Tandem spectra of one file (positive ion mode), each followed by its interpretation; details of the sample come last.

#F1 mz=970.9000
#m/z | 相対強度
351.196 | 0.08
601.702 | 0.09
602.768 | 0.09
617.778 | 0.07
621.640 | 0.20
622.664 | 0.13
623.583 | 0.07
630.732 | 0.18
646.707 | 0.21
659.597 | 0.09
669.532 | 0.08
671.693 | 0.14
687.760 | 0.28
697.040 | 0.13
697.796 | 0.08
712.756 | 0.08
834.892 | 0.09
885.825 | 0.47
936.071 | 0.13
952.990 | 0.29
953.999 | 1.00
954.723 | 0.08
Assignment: Best ion formula, uncertain: C63H120NO5+. This scan alone may not settle the call. RT = 73.4 min

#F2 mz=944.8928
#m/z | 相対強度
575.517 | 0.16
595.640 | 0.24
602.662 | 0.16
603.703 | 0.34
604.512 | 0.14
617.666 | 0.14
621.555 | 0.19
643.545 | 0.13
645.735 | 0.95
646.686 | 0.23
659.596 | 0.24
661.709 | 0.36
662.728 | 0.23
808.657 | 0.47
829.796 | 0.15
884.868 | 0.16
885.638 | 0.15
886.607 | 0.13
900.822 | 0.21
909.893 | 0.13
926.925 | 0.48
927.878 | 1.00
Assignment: Best ion formula, uncertain: C61H118NO5+. This scan alone may not settle the call. RT = 73.0 min

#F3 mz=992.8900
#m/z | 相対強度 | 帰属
309.336 | 0.03 | 
311.240 | 0.03 | 
623.457 | 0.04 | 
624.654 | 0.05 | 
625.609 | 0.07 | C40H81O4+
626.744 | 0.03 | 
635.948 | 0.04 | 
637.724 | 0.04 | 
647.647 | 1.00 | C47H83+
649.652 | 0.05 | 
663.653 | 0.05 | 
707.887 | 0.04 | 
709.819 | 0.07 | 
710.673 | 0.07 | C48H88NO2+
711.507 | 0.03 | 
712.784 | 0.04 | 
719.653 | 0.06 | C46H87O5+
736.911 | 0.04 | 
907.709 | 0.03 | 
908.690 | 0.04 | 
957.980 | 0.03 | 
975.889 | 0.67 | 
Assignment: Best ion formula, uncertain: C65H118NO5+. This scan alone may not settle the call. Estimated probability 0.69. RT = 72.8 min

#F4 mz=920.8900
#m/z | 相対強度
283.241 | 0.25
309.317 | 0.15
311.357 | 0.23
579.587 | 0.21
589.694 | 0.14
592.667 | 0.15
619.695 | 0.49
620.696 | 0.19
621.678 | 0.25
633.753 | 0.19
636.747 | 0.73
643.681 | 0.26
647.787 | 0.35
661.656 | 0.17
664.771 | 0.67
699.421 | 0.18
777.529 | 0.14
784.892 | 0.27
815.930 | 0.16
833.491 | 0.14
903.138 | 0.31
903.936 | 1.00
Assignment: Best ion formula, uncertain: C59H116NO5+. What was isolated is the M+2 isotope of that ion. RT = 73.2 min

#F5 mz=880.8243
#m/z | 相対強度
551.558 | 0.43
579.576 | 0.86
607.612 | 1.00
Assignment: Best ion formula, uncertain: C55H110NO6+. This scan alone may not settle the call. RT = 72.8 min

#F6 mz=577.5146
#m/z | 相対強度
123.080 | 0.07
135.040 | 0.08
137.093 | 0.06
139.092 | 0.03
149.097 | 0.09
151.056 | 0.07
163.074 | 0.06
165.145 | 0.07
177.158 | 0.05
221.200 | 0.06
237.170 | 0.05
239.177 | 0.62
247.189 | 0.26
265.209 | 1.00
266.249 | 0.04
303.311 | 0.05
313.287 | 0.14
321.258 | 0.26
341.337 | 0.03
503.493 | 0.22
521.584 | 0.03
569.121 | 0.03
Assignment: Composition C37H69O4+; not identified further. This scan alone may not settle the call. RT = 73.2 min

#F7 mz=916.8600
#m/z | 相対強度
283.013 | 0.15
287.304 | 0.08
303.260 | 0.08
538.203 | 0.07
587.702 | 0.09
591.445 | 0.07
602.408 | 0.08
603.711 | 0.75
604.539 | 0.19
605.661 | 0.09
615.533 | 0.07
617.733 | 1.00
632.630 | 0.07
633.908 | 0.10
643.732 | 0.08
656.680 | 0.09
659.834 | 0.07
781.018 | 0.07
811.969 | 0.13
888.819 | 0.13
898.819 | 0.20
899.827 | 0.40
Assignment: Best ion formula, uncertain: C59H114NO5+. This scan alone may not settle the call. RT = 73.1 min

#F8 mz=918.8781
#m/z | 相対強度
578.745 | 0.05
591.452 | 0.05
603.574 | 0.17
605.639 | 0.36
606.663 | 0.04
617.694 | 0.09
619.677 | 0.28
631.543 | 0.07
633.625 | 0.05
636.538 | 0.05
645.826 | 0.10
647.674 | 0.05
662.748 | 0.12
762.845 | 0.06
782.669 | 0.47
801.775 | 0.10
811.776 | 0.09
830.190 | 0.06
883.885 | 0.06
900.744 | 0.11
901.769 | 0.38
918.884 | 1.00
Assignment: Best ion formula, uncertain: C59H116NO5+. This scan alone may not settle the call. RT = 73.1 min

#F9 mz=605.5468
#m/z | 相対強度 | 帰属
135.101 | 0.07 | C6H15O3+
149.078 | 0.05 | 
151.148 | 0.08 | C11H19+
163.137 | 0.05 | 
165.172 | 0.08 | 
179.181 | 0.04 | C13H23+
239.212 | 0.04 | 
247.203 | 0.21 | C17H27O+
249.306 | 0.05 | 
265.212 | 1.00 | C17H29O2+
266.198 | 0.13 | 
267.240 | 0.35 | 
275.318 | 0.05 | 
293.335 | 0.14 | 
321.227 | 0.20 | 
325.335 | 0.04 | 
331.380 | 0.06 | 
341.348 | 0.10 | 
349.297 | 0.11 | 
377.454 | 0.07 | 
531.579 | 0.17 | 
587.557 | 0.08 | 
Assignment: Best ion formula, uncertain: C39H73O4+. Estimated probability 0.82. RT = 72.9 min

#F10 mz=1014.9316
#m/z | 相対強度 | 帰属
603.553 | 0.47 | C36H75O6+
631.577 | 0.24 | 
659.722 | 0.04 | 
687.665 | 0.27 | C46H87O3+
715.693 | 1.00 | C48H91O3+
997.954 | 0.31 | 
Assignment: Best ion formula, uncertain: C65H124NO6+. Estimated probability 0.86. RT = 73.3 min

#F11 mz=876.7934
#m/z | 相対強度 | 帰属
575.513 | 0.06 | 
577.538 | 1.00 | 
603.560 | 0.41 | 
605.587 | 0.04 | C40H77O3+
859.826 | 0.13 | 
Assignment: Best ion formula, uncertain: C55H106NO6+. Class: Glycerolipids. This scan alone may not settle the call. Estimated probability 0.88. RT = 72.8 min

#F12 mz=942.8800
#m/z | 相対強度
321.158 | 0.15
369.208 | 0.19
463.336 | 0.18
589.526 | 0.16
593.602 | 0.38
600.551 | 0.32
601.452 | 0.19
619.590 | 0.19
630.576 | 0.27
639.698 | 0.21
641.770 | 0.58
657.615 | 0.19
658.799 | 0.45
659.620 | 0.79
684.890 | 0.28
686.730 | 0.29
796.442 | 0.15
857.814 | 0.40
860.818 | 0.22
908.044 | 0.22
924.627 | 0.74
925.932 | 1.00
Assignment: Best ion formula, uncertain: C61H116NO5+. This ion alone may not settle the call. RT = 73.2 min

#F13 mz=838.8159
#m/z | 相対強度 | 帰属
184.059 | 0.03 | 
537.507 | 0.08 | 
551.525 | 0.12 | 
565.551 | 1.00 | C37H73O3+
579.629 | 0.05 | 
593.661 | 0.05 | C41H85O+
653.603 | 0.21 | C41H81O5+ loss of C12H27N
658.631 | 0.08 | C40H84NO5+ loss of C13H24
676.717 | 0.03 | 
779.690 | 0.03 | 
780.782 | 0.03 | 
820.594 | 0.03 | 
821.689 | 0.11 | 
Assignment: C53H108NO5+; most likely C53H104O5 as [M+NH4]+. No structure assigned. This scan alone may not settle the call. Estimated probability 0.89. RT = 73.3 min

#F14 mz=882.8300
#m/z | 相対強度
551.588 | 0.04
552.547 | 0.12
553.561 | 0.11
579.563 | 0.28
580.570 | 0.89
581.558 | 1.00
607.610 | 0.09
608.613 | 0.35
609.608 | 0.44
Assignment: Best ion formula, uncertain: C55H110NO6+. What was isolated is the M+2 isotope of that ion. Estimated probability 0.53. RT = 73.0 min

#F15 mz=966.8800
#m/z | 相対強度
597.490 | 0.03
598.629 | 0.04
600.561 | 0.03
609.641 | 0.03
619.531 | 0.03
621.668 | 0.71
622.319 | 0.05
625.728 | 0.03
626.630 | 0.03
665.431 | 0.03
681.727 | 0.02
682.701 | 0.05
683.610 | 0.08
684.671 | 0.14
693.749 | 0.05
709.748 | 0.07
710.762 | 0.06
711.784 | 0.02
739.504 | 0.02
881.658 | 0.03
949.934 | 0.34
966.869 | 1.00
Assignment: Best ion formula, uncertain: C61H117NNaO5+. This ion alone may not settle the call. RT = 73.0 min

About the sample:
Source: Homo sapiens
MS platform: LTQ Orbitrap Velos
Preparation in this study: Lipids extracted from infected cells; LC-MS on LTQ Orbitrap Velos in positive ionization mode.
Time: 60 h post-infection
Dose: MOI 5
Treatment: icSARS-CoV infection
Strain: 2B4
Method: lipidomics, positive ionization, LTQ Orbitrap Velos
Material: cells
Dataset: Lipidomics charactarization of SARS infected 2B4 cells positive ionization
